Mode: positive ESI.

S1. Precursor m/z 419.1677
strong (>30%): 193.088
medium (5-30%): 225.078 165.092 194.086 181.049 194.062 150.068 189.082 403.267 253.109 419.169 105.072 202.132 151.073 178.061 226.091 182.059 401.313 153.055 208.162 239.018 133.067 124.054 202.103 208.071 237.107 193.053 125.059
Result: Ion formula probably C22H27O8+. This scan alone may not settle the call. Much of the strong signal is not assigned to this ion. Observed at 4.7 min.

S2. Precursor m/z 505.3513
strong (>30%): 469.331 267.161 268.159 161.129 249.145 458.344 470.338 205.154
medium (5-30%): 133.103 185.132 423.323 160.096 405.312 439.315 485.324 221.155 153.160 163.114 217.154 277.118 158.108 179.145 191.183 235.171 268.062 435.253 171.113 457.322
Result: Ion formula probably C30H49O6+. Much of the strong signal is not assigned to this ion. Observed at 5.0 min.

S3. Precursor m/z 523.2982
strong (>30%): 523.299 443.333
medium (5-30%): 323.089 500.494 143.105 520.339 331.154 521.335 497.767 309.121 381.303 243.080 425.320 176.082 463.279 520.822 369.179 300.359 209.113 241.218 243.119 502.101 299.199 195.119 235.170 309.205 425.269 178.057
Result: Precursor loses HPO3 to 443.333, H3PO4 to 425.320. Formula: undetermined. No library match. Observed at 5.9 min.

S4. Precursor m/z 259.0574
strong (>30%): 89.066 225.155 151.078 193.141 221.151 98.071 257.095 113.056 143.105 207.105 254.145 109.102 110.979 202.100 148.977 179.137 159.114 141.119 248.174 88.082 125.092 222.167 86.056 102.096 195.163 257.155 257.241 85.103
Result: Small ions: 98.071 C4H8N3+. Formula: undetermined. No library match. Observed at 3.7 min.

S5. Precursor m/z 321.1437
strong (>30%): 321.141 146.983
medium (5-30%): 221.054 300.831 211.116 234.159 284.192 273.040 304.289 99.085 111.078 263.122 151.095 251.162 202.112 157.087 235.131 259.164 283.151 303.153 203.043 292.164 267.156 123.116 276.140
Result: Small ions: 157.087 C8H13O3+, 123.116 C9H15+. Formula: undetermined. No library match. Observed at 3.9 min.

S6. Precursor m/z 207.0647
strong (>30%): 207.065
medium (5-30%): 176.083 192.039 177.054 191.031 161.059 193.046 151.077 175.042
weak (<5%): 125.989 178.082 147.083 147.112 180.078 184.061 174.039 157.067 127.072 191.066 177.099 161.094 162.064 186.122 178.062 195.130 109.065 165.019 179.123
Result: Ion formula C11H11O4+; adduct and structure open. This scan alone may not settle the call. Observed at 3.5 min.

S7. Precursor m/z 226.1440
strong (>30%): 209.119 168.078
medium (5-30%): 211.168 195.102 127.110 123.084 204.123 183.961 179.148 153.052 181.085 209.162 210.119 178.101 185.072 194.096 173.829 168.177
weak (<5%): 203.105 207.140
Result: Ion formula C12H20NO3+; adduct and structure open. Observed at 5.0 min.

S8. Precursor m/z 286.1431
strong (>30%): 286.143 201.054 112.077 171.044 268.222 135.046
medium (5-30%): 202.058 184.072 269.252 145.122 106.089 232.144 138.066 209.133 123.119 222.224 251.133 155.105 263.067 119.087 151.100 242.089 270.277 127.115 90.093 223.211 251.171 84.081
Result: Ion formula probably C17H20NO3+. Observed at 5.2 min.

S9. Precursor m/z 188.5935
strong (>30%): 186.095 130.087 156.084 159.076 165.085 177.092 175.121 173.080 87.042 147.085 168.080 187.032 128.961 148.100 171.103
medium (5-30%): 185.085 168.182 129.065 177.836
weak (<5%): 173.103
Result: Formula: undetermined. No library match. Observed at 5.8 min.

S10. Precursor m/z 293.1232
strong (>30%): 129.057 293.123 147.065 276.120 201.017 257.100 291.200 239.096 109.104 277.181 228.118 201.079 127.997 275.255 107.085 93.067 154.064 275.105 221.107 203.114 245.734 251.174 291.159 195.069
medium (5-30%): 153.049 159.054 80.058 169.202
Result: Possibly a dimer of the ion at 147.065. Precursor loses C6H10O4 to 147.065. Formula: undetermined. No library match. Observed at 3.8 min.

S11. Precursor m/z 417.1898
strong (>30%): 193.085 [C11H13O3+]
medium (5-30%): 209.082 [C11H13O4+] 223.098 [C12H15O4+] 195.101 [C11H15O3+] 133.065 [C9H9O+] 399.184 150.071 151.081 145.072 165.096 105.070 [C8H9+] 194.088 225.029 337.143 [C21H21O4+] 125.099 415.300 134.068 413.249 161.061 387.181 [C22H27O6+] 118.041 134.031 219.098 369.098 227.143 [C16H19O+] 121.062 206.091 192.076
Result: Ion formula probably C23H29O7+. Confidence 0.63. Observed at 4.9 min.

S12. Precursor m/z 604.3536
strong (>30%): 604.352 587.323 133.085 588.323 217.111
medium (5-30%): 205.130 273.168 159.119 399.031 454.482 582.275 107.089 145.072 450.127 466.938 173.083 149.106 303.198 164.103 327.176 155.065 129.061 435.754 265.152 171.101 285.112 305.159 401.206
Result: Formula: undetermined. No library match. Observed at 3.1 min.

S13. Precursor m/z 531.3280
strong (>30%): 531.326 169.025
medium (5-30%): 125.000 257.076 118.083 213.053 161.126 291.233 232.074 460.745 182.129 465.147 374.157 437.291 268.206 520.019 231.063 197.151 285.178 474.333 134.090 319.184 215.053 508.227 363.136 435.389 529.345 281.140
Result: Formula: undetermined. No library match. Observed at 5.8 min.

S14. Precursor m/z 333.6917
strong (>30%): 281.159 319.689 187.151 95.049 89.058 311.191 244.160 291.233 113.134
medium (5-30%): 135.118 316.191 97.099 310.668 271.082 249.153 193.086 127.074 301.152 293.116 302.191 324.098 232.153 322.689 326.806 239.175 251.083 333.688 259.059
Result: Formula: undetermined. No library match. Observed at 4.0 min.

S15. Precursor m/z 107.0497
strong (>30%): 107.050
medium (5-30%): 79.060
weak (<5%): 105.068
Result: Ion formula probably C7H7O+. Possibly formed in the source. Observed at 5.8 min.

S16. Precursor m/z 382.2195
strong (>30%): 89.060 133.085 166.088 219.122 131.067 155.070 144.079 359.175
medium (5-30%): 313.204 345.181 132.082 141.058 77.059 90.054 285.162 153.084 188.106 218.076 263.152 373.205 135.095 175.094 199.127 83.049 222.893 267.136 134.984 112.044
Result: Small ions: 89.060 C4H9O2+, 77.059 C3H9O2+. Possible markers: 89.060 (polyethylene glycol unit). Formula: undetermined. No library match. Observed at 3.4 min.

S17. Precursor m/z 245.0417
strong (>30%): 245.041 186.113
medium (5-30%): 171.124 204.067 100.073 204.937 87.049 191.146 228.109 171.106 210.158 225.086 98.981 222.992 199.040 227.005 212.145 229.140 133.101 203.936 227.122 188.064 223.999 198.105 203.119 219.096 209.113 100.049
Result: Ion formula probably C11H10NaO5+. Another ion of the same compound would help confirm this. Much of the strong signal is not assigned to this ion. Observed at 3.1 min.

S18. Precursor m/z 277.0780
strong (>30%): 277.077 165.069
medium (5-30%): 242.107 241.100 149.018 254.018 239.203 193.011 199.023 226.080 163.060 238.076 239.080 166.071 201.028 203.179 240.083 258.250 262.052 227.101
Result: Ion formula probably C19H14Cl+. Observed at 4.4 min.

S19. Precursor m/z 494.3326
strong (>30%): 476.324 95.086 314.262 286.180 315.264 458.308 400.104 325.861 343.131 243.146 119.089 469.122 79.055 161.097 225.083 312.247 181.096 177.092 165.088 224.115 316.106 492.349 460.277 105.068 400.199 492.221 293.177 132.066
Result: Small ions: 132.066 C5H10NO3+, 95.086 C7H11+, 79.055 C6H7+. Formula: undetermined. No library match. Observed at 4.3 min.

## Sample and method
Source: Homo sapiens
MS platform: maXis
Preparation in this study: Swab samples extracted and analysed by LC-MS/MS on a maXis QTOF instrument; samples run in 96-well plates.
Sample: material: skin of right hand
Project: Amazon skin and environmental samples
